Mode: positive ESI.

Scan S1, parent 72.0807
intense, 20-100%: m/z 55.0545 [C4H7+ (loss of NH3)]; 57.0575; 72.0807 [C4H10N+ (precursor)]
faint, 0-5%: m/z 53.0388; 56.0497 [C3H6N+ (loss of CH4)]; 60.5200
C4H10N+; most likely C4H9N as [M+H]+. No structure assigned. It comes off at 19.7 min.
Chance of each structure: Pyrrolidine, C1CCNC1 as [M+H]+: 25% | 1-amino-2-methylpropan-2-ol, CC(C)(O)CN as [M+H-H2O]+: 5% | other: 70%

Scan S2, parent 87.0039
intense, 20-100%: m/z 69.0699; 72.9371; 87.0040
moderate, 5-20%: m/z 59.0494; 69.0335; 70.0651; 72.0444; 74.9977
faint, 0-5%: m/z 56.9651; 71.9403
No confident match or formula. It comes off at 19.8 min.

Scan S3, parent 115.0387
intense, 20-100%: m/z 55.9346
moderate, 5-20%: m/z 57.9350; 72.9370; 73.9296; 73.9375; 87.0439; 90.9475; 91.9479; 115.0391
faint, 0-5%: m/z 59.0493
The ion is C5H7O3+. May be an in-source fragment. Much of the strong signal is not assigned to this ion. It comes off at 19.8 min.

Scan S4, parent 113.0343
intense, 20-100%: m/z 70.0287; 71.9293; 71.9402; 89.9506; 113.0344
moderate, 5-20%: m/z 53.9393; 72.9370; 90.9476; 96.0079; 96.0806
C4H5N2O2+; most likely C4H4N2O2 as [M+H]+. No structure assigned. It comes off at 19.7 min.

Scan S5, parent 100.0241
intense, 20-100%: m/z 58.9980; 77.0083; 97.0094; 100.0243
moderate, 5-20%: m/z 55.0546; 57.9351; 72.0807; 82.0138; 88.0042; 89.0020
Precursor loses H2O to 82.0138. It comes off at 19.7 min.

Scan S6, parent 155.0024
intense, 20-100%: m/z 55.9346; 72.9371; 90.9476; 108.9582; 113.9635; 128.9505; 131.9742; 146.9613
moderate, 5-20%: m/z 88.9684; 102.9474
Likely inorganic or metal-containing ion. It comes off at 19.8 min.

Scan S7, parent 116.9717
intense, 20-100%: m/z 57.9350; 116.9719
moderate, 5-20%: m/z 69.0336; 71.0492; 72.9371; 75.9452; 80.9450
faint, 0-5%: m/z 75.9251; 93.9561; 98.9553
Likely inorganic or metal-containing ion. It comes off at 19.8 min.

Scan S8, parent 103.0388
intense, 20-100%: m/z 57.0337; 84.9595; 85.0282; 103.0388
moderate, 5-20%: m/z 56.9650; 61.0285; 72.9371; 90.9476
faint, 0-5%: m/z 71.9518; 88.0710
C4H7O3+; most likely C4H6O3 as [M+H]+. No structure assigned. It comes off at 19.8 min.

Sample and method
Species: Homo sapiens
Material: plasma
Method: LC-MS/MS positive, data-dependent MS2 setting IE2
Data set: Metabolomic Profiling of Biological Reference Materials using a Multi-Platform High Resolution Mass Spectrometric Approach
